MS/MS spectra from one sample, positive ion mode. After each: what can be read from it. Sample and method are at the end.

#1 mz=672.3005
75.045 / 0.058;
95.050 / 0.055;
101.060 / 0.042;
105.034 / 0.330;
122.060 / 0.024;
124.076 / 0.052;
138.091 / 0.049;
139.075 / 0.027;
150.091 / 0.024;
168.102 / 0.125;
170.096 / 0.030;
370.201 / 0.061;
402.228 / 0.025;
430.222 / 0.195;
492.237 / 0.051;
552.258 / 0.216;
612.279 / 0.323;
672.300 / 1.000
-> Best ion formula, uncertain: C35H46NO12+. Collision energy 27.5.
Annotated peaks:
m/z 75.045 C3H7O2+
m/z 95.050 C6H7O+
m/z 101.060 C5H9O2+
m/z 105.034 C7H5O+
m/z 122.060 C7H8NO+
m/z 124.076 C7H10NO+
m/z 138.091 C8H12NO+
m/z 139.075 C8H11O2+
m/z 150.091 C9H12NO+
m/z 168.102 C9H14NO2+
m/z 170.096 C12H12N+
m/z 370.201 C22H28NO4+
m/z 402.228 C23H32NO5+
m/z 430.222 C24H32NO6+
m/z 492.237 C29H34NO6+
m/z 552.258 C31H38NO8+
m/z 612.279 C33H42NO10+
m/z 672.300 C35H46NO12+ precursor

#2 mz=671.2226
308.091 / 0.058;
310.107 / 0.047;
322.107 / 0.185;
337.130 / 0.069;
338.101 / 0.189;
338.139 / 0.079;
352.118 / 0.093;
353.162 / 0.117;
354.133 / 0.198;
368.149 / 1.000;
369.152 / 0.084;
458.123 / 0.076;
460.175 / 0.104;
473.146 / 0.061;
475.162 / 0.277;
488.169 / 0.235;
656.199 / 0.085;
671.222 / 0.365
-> Formula candidates: C36H35N2O11+ 0.18. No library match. Collision energy 27.5.

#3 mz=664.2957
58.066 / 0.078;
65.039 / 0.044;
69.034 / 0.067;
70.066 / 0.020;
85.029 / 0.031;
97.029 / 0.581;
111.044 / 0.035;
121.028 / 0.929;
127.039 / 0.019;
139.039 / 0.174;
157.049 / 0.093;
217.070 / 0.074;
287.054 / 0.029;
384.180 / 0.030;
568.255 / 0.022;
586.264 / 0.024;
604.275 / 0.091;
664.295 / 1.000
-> Best ion formula, uncertain: C33H46NO13+. Class: Prenol lipids. Collision energy 27.5.
Annotated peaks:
m/z 58.066 C3H8N+
m/z 65.039 C5H5+
m/z 69.034 C4H5O+
m/z 97.029 C5H5O2+
m/z 121.028 C7H5O2+
m/z 139.039 C7H7O3+
m/z 157.049 C7H9O4+
m/z 217.070 C9H13O6+
m/z 604.275 C31H42NO11+
m/z 664.295 C33H46NO13+ precursor

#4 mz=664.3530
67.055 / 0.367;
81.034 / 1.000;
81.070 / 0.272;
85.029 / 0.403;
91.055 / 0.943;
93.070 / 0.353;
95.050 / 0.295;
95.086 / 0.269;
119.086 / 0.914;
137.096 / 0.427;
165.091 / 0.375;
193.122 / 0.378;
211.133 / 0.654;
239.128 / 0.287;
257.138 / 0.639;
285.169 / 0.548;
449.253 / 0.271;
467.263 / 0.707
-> A weak lead: MGDG 22:4;O4, C31H50O14, [M+NH4]+. Collision energy 27.5.
Annotated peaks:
m/z 67.055 C5H7+
m/z 81.034 C5H5O+
m/z 81.070 C6H9+
m/z 85.029 C4H5O2+
m/z 91.055 C7H7+
m/z 93.070 C7H9+
m/z 95.050 C6H7O+
m/z 95.086 C7H11+
m/z 119.086 C9H11+
m/z 137.096 C9H13O+
m/z 165.091 C10H13O2+
m/z 193.122 C12H17O2+
m/z 211.133 C12H19O3+
m/z 239.128 C13H19O4+
m/z 257.138 C13H21O5+
m/z 285.169 C15H25O5+
m/z 467.263 C25H39O8+

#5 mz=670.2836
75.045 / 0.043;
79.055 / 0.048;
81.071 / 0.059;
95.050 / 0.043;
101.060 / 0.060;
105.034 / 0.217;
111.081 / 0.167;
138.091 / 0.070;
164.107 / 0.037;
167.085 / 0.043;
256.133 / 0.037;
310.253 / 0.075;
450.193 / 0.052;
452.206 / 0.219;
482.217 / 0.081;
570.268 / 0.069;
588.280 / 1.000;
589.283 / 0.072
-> By mass alone: 138.091 C8H12NO+, 111.081 C7H11O+, 101.060 C5H9O2+, 81.071 C6H9+. Formula: undetermined. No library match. Collision energy 27.5.

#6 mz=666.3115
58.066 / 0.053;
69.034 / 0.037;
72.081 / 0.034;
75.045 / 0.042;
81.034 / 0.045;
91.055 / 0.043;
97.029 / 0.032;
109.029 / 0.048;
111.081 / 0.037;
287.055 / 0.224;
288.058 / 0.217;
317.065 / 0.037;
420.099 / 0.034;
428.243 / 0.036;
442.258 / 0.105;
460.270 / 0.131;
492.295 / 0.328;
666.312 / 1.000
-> Formula candidates: C33H48NO13+ 0.55. Assuming C33H48NO13+: fragments: 492.295 C27H42NO7+, 460.270 C26H38NO6+, 442.258 C26H36NO5+, 428.243 C25H34NO5+, 317.065 C16H13O7+, 287.055 C15H11O6+, 111.081 C7H11O+, 109.029 C6H5O2+, 97.029 C5H5O2+, 91.055 C7H7+, 81.034 C5H5O+, 75.045 C3H7O2+, 69.034 C4H5O+. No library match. Collision energy 27.5.

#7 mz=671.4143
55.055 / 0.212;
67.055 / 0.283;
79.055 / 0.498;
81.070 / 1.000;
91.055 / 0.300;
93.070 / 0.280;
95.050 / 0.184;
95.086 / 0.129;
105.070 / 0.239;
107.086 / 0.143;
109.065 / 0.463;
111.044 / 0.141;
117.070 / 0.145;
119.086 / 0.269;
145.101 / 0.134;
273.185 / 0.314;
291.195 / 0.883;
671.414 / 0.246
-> Formula candidates: C39H59O9+ 0.77. If right, neutral C39H58O9, [M+H]+. Assuming C39H59O9+: fragments: 291.195 C18H27O3+, 273.185 C18H25O2+, 145.101 C11H13+, 119.086 C9H11+, 117.070 C9H9+, 111.044 C6H7O2+, 109.065 C7H9O+, 107.086 C8H11+, 105.070 C8H9+, 95.086 C7H11+, 95.050 C6H7O+, 93.070 C7H9+, 91.055 C7H7+, 81.070 C6H9+, 79.055 C6H7+, 67.055 C5H7+, 55.055 C4H7+. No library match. Collision energy 27.5.

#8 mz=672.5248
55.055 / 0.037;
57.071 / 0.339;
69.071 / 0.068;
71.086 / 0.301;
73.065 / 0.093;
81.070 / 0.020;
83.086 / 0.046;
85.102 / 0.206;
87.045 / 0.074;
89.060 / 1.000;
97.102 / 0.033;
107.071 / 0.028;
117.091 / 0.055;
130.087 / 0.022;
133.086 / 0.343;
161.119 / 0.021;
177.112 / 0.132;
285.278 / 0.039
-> Tentatively CCCCCCCCCCCCCCOCCOCCOCCOCCOCCOCCOCCOCCOCCOCCO or a related isomer (C34H70O11, [M+NH4]+). Class: Organooxygen compounds. Collision energy 27.5.
Candidates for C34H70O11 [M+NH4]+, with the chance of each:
CCCCCCCCCCCCCCOCCOCCOCCOCCOCCOCCOCCOCCOCCOCCO 0.60
none of these 0.40
Annotated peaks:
m/z 57.071 C4H9+
m/z 69.071 C5H9+
m/z 71.086 C5H11+
m/z 73.065 C4H9O+
m/z 83.086 C6H11+
m/z 85.102 C6H13+
m/z 87.045 C4H7O2+
m/z 89.060 C4H9O2+
m/z 117.091 C6H13O2+
m/z 133.086 C6H13O3+
m/z 177.112 C8H17O4+

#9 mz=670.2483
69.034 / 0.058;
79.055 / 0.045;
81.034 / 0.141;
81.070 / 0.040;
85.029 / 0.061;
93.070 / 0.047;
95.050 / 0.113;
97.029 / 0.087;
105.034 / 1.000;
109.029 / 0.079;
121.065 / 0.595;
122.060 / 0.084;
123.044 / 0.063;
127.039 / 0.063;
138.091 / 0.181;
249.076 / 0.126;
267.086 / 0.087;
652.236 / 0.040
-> Best ion formula, uncertain: C34H40NO13+. Collision energy 27.5.
Annotated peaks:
m/z 69.034 C4H5O+
m/z 79.055 C6H7+
m/z 81.034 C5H5O+
m/z 81.070 C6H9+
m/z 85.029 C4H5O2+
m/z 93.070 C7H9+
m/z 95.050 C6H7O+
m/z 97.029 C5H5O2+
m/z 105.034 C7H5O+
m/z 109.029 C6H5O2+
m/z 121.065 C8H9O+
m/z 122.060 C7H8NO+
m/z 123.044 C7H7O2+
m/z 127.039 C6H7O3+
m/z 138.091 C8H12NO+
m/z 249.076 C13H13O5+
m/z 267.086 C13H15O6+

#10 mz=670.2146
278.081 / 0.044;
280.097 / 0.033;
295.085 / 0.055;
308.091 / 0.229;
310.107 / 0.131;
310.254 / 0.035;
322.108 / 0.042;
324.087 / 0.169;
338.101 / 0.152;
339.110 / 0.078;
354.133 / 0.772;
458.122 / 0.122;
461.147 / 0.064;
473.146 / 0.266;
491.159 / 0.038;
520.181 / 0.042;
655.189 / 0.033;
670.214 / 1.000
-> Formula candidates: C33H36NO14+ 0.14. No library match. Collision energy 27.5.

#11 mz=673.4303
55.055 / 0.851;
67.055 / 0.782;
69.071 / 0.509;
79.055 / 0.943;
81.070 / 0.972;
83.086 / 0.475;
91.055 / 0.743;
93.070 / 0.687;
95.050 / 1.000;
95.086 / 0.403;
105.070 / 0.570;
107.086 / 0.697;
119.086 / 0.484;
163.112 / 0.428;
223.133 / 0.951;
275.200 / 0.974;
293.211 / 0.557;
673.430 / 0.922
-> Best ion formula, uncertain: C39H61O9+. Collision energy 27.5.
Annotated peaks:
m/z 55.055 C4H7+
m/z 67.055 C5H7+
m/z 69.071 C5H9+
m/z 79.055 C6H7+
m/z 81.070 C6H9+
m/z 83.086 C6H11+
m/z 91.055 C7H7+
m/z 93.070 C7H9+
m/z 95.050 C6H7O+
m/z 95.086 C7H11+
m/z 105.070 C8H9+
m/z 107.086 C8H11+
m/z 119.086 C9H11+
m/z 163.112 C11H15O+
m/z 223.133 C13H19O3+
m/z 275.200 C18H27O2+
m/z 293.211 C18H29O3+
m/z 673.430 C39H61O9+ precursor

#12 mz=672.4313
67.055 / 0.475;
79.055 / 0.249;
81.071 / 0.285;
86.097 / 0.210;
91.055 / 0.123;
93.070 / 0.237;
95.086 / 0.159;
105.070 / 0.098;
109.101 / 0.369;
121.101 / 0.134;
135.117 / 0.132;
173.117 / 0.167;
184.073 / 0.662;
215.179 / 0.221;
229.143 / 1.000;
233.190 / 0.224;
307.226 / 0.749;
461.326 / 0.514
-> By mass alone: 173.117 C9H17O3+, 135.117 C10H15+, 121.101 C9H13+, 109.101 C8H13+, 105.070 C8H9+, 95.086 C7H11+, 93.070 C7H9+, 91.055 C7H7+, 86.097 C5H12N+, 81.071 C6H9+, 79.055 C6H7+, 67.055 C5H7+. Formula: undetermined. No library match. Collision energy 27.5.

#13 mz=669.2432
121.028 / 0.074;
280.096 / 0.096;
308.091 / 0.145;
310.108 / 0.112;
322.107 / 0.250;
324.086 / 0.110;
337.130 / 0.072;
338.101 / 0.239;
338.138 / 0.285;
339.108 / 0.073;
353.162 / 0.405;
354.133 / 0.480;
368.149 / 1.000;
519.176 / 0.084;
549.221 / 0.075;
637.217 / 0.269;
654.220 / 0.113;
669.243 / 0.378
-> Losses from the precursor: CH4O to 637.217. Formula candidates: C37H37N2O10+ 0.16. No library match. Collision energy 27.5.

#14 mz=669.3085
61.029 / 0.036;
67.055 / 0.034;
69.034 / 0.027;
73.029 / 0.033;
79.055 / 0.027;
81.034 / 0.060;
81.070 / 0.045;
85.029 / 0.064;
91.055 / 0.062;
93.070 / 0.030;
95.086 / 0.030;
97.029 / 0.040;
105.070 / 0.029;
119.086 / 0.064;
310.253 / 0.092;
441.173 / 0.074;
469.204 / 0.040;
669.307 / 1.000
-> Best ion formula, uncertain: C31H50NaO14+. Collision energy 27.5.
Annotated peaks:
m/z 61.029 C2H5O2+
m/z 67.055 C5H7+
m/z 69.034 C4H5O+
m/z 73.029 C3H5O2+
m/z 79.055 C6H7+
m/z 81.034 C5H5O+
m/z 81.070 C6H9+
m/z 85.029 C4H5O2+
m/z 91.055 C7H7+
m/z 93.070 C7H9+
m/z 95.086 C7H11+
m/z 97.029 C5H5O2+
m/z 105.070 C8H9+
m/z 119.086 C9H11+
m/z 441.173 C19H30NaO10+
m/z 469.204 C21H34NaO10+
m/z 669.307 C31H50NaO14+ precursor

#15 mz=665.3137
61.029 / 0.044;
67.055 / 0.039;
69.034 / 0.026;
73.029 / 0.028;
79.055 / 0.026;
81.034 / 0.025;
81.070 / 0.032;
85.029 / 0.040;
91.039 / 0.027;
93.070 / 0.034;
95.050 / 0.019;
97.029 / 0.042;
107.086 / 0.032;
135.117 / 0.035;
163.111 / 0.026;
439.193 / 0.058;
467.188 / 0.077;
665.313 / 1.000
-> Ion C32H50NaO13+, likely [M+Na]+ of C32H50O13; structure open. Collision energy 27.5.
Annotated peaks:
m/z 61.029 C2H5O2+
m/z 67.055 C5H7+
m/z 69.034 C4H5O+
m/z 73.029 C3H5O2+
m/z 79.055 C6H7+
m/z 81.034 C5H5O+
m/z 81.070 C6H9+
m/z 85.029 C4H5O2+
m/z 91.039 C3H7O3+
m/z 93.070 C7H9+
m/z 95.050 C6H7O+
m/z 97.029 C5H5O2+
m/z 107.086 C8H11+
m/z 135.117 C10H15+
m/z 163.111 C11H15O+
m/z 439.193 C20H32NaO9+
m/z 467.188 C21H32NaO10+
m/z 665.313 C32H50NaO13+ precursor

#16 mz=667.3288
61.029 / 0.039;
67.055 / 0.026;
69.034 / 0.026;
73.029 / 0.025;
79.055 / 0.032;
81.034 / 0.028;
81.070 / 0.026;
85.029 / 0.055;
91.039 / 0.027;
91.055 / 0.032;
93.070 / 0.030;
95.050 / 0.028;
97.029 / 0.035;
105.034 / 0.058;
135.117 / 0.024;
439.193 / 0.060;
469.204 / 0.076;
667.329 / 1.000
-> Ion C32H52NaO13+, likely [M+Na]+ of C32H52O13; structure open. Collision energy 27.5.
Annotated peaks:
m/z 61.029 C2H5O2+
m/z 67.055 C5H7+
m/z 69.034 C4H5O+
m/z 73.029 C3H5O2+
m/z 79.055 C6H7+
m/z 81.034 C5H5O+
m/z 81.070 C6H9+
m/z 85.029 C4H5O2+
m/z 91.039 C3H7O3+
m/z 91.055 C7H7+
m/z 93.070 C7H9+
m/z 95.050 C6H7O+
m/z 97.029 C5H5O2+
m/z 105.034 C7H5O+
m/z 135.117 C10H15+
m/z 439.193 C20H32NaO9+
m/z 469.204 C21H34NaO10+
m/z 667.329 C32H52NaO13+ precursor

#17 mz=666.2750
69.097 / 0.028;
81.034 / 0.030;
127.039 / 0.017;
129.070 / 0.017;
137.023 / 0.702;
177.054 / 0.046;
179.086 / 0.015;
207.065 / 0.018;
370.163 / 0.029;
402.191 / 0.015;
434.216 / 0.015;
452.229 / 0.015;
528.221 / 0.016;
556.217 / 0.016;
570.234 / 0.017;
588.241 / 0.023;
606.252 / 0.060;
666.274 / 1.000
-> Formula candidates: C32H44NO14+ 0.83. Assuming C32H44NO14+: assigned ions: 606.252 C30H40NO12+, 177.054 C10H9O3+, 137.023 C7H5O3+, 81.034 C5H5O+. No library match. Collision energy 27.5.

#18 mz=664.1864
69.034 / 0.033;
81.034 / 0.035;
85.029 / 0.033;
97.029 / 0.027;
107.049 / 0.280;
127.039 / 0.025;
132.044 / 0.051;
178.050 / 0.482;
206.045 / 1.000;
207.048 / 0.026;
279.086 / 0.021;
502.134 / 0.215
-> Losses from the precursor: C6H10O5 to 502.134. Formula candidates: C30H34NO16+ 0.89. If right, neutral C30H30O16, [M+NH4]+. Assuming C30H34NO16+: peaks explained: 502.134 C24H24NO11+, 206.045 C10H8NO4+, 178.050 C9H8NO3+, 107.049 C7H7O+. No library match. Collision energy 27.5.

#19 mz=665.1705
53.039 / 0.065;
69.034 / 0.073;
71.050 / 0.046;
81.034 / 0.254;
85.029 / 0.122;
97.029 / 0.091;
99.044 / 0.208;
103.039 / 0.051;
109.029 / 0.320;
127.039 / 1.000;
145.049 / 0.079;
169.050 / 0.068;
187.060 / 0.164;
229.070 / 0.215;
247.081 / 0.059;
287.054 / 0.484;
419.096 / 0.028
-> Tentatively CC(=O)OCC1OC(OCC2OC(Oc3c(-c4ccc(O)cc4)oc4cc(O)cc(O)c4c3=O)C(O)C(O)C2O)C(OC(C)=O)C1O or a related isomer (C30H32O17, [M+H]+). Class: Flavonoids. Collision energy 27.5.
Annotated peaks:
m/z 53.039 C4H5+
m/z 69.034 C4H5O+
m/z 71.050 C4H7O+
m/z 81.034 C5H5O+
m/z 85.029 C4H5O2+
m/z 97.029 C5H5O2+
m/z 99.044 C5H7O2+
m/z 103.039 C4H7O3+
m/z 109.029 C6H5O2+
m/z 127.039 C6H7O3+
m/z 145.049 C6H9O4+
m/z 169.050 C8H9O4+
m/z 187.060 C8H11O5+
m/z 229.070 C10H13O6+
m/z 247.081 C10H15O7+
m/z 287.054 C15H11O6+

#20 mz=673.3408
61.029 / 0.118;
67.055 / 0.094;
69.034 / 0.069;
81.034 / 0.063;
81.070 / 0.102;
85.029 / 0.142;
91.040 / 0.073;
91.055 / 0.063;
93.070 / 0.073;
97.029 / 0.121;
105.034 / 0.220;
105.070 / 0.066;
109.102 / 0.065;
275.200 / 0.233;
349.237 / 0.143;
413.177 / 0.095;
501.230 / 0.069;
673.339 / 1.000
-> Losses from the precursor: C12H20O10 to 349.237. By mass alone: 109.102 C8H13+, 105.070 C8H9+, 97.029 C5H5O2+, 93.070 C7H9+, 91.055 C7H7+, 91.040 C3H7O3+, 85.029 C4H5O2+, 81.070 C6H9+, 81.034 C5H5O+, 69.034 C4H5O+, 67.055 C5H7+, 61.029 C2H5O2+. Often a marker: 91.055 (benzyl or tropylium); isomers are possible. Formula: undetermined. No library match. Collision energy 27.5.

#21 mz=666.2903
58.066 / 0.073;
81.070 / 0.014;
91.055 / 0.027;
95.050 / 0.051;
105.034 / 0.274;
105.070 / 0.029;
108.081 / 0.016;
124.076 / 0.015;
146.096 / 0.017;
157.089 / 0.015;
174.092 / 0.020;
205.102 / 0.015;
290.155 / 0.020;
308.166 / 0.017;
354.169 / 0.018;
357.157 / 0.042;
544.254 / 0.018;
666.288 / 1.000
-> Best ion formula, uncertain: C36H44NO11+. Collision energy 27.5.
Annotated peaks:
m/z 58.066 C3H8N+
m/z 81.070 C6H9+
m/z 91.055 C7H7+
m/z 95.050 C6H7O+
m/z 105.034 C7H5O+
m/z 105.070 C8H9+
m/z 108.081 C7H10N+
m/z 124.076 C7H10NO+
m/z 146.096 C10H12N+
m/z 174.092 C11H12NO+
m/z 205.102 C16H13+
m/z 290.155 C20H20NO+
m/z 308.166 C20H22NO2+
m/z 354.169 C21H24NO4+
m/z 357.157 C20H23NO5+•
m/z 544.254 C29H38NO9+
m/z 666.288 C36H44NO11+ precursor

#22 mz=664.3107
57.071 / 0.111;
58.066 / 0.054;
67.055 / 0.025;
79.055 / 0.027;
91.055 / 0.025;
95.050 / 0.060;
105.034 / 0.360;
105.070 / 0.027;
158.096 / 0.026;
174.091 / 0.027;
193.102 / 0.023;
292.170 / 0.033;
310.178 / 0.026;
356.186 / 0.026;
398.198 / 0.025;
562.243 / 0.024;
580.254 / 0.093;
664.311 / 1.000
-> By mass alone: 158.096 C11H12N+, 105.070 C8H9+, 95.050 C6H7O+, 91.055 C7H7+, 79.055 C6H7+, 67.055 C5H7+, 58.066 C3H8N+, 57.071 C4H9+. Formula candidates: C37H46NO10+ 0.42. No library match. Collision energy 27.5.

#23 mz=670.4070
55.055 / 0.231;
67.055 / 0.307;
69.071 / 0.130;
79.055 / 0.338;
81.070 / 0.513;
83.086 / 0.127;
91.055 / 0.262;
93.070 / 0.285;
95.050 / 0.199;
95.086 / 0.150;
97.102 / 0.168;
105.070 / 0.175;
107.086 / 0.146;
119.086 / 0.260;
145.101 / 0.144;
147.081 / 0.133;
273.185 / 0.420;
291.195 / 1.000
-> Formula candidates: C35H61NO9P+ 0.59. If right, neutral C35H60NO9P, [M+H]+. Assuming C35H61NO9P+: fragments: 291.195 C18H27O3+, 273.185 C18H25O2+, 147.081 C10H11O+, 145.101 C11H13+, 119.086 C9H11+, 107.086 C8H11+, 105.070 C8H9+, 97.102 C7H13+, 95.086 C7H11+, 95.050 C6H7O+, 93.070 C7H9+, 91.055 C7H7+, 83.086 C6H11+, 81.070 C6H9+, 79.055 C6H7+, 69.071 C5H9+, 67.055 C5H7+, 55.055 C4H7+. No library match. Collision energy 27.5.

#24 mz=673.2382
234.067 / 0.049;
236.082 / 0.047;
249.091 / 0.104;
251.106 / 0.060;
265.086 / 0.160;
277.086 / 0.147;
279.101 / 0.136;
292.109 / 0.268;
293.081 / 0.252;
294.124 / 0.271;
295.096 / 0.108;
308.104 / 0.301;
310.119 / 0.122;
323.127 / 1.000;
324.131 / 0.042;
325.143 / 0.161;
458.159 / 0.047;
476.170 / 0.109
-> Formula candidates: C36H37N2O11+ 0.18. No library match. Collision energy 27.5.

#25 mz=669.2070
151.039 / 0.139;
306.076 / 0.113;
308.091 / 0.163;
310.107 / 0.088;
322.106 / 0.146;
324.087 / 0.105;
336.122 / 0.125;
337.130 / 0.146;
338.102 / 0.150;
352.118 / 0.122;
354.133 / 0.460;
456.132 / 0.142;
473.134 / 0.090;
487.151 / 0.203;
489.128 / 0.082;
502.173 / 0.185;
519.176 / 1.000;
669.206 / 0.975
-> Formula candidates: C36H33N2O11+ 0.18. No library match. Collision energy 27.5.

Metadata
Organism listed for the study: Aconitum carmichaelii
Acquired on: Q Exactive
Study: Reference metabolome of Aconitum carmichaelii, several tissues, redundant spectra removed
